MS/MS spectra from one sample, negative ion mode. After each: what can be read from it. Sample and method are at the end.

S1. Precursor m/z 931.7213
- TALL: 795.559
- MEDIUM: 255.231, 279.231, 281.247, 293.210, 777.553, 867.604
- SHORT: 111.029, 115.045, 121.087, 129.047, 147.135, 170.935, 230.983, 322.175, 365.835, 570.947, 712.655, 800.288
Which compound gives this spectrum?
Ion formula probably C56H99O10-. Estimated probability 0.75. It comes off at 604 s. CE 35.
Peaks:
111.029 = C2H7O5-
121.087 = C5H13O3-
255.231 = C16H31O2-
279.231 = C18H31O2-
281.247 = C18H33O2-
293.210 = C18H29O3-
777.553 = C45H77O10-

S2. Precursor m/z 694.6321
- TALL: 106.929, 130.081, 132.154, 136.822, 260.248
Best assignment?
Ion formula C43H84NO5-; adduct and structure open. This scan alone may not settle the call. Some main peaks are unassigned, so the spectrum may be mixed. It comes off at 608 s. CE 35.

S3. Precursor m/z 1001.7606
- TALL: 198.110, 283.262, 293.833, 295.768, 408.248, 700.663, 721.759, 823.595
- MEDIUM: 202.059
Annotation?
Ion formula probably C67H101O6-. It comes off at 605 s. CE 35.

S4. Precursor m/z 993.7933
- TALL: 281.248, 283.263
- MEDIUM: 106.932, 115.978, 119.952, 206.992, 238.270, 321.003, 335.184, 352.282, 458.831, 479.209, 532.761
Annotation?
Ion formula probably C66H105O6-. This scan alone may not settle the call. Some main peaks are unassigned, so the spectrum may be mixed. It comes off at 603 s. CE 35.

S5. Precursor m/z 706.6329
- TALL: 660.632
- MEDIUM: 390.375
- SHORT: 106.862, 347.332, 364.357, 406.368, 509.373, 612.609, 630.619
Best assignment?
Tentatively the lipid Cer 43:2;O2 (C43H83NO3, [M+HCOO]-). Estimated probability 0.65. It comes off at 603 s. CE 35.
Peaks:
347.332 = C24H43O-
364.357 = C24H46NO-
390.375 = C26H48NO-
406.368 = C26H48NO2-
612.609 = C42H78NO-
630.619 = C42H80NO2-
660.632 = C43H82NO3-

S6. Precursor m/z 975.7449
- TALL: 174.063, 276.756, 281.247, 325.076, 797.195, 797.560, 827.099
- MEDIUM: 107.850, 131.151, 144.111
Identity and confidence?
Ion formula probably C65H99O6-. This scan alone may not settle the call. Some main peaks are unassigned, so the spectrum may be mixed. It comes off at 604 s. CE 35.

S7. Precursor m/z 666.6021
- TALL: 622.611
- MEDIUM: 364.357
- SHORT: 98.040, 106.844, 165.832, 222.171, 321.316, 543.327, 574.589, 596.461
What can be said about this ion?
Reads as inorganic or metal-containing ion. Estimated probability 0.80. It comes off at 604 s. CE 35.

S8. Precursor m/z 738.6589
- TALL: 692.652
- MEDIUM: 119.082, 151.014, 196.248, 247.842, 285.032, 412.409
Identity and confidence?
Ion formula probably C45H88NO6-. It comes off at 611 s. CE 35.

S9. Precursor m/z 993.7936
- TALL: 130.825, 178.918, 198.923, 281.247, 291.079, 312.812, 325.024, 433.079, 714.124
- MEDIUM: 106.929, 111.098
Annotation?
Ion formula probably C66H105O6-. It comes off at 609 s. CE 35.

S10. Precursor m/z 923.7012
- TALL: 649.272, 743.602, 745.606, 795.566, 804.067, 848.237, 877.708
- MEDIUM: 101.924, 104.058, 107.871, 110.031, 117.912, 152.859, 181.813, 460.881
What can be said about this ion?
Ion formula probably C61H93O6-. What was isolated is the M+2 isotope of that ion. It comes off at 607 s. CE 35.

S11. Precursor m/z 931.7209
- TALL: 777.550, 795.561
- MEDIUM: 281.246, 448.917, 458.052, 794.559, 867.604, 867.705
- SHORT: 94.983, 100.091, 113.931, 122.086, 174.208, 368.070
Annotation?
Ion formula probably C56H99O10-. This scan alone may not settle the call. Some main peaks are unassigned, so the spectrum may be mixed. It comes off at 608 s. CE 35.

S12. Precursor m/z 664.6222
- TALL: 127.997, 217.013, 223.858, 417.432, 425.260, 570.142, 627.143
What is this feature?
Ion formula probably C42H82NO4-. This ion alone may not settle the call. Some main peaks are unassigned, so the spectrum may be mixed. It comes off at 608 s. CE 35.

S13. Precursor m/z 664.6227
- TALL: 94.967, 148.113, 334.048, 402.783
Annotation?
Ion formula probably C42H82NO4-. This ion alone may not settle the call. It comes off at 611 s. CE 35.

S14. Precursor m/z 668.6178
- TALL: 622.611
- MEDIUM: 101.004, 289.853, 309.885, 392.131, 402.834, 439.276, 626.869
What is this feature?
Ion formula probably C41H82NO5-. Some main peaks are unassigned, so the spectrum may be mixed. It comes off at 612 s. CE 35.

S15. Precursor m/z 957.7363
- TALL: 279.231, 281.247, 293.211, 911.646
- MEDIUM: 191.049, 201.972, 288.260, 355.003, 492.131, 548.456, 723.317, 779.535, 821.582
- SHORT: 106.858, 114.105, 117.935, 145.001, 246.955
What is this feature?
Ion formula probably C58H101O10-. It comes off at 602 s. CE 35.
Peaks:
279.231 = C18H31O2-
281.247 = C18H33O2-
293.211 = C18H29O3-

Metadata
Species: Homo sapiens
Acquired on: Obitrap ID-X Tribrid
Study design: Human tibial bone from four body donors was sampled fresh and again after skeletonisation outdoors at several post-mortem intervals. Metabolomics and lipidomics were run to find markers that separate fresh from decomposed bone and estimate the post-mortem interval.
Sample: time: 2-10 days (fresh, pre-placement); clinical group: deceased body donor; material: tibial bone; decomposition stage: Fresh; method: HILIC, negative ESI, metabolomics
Dataset: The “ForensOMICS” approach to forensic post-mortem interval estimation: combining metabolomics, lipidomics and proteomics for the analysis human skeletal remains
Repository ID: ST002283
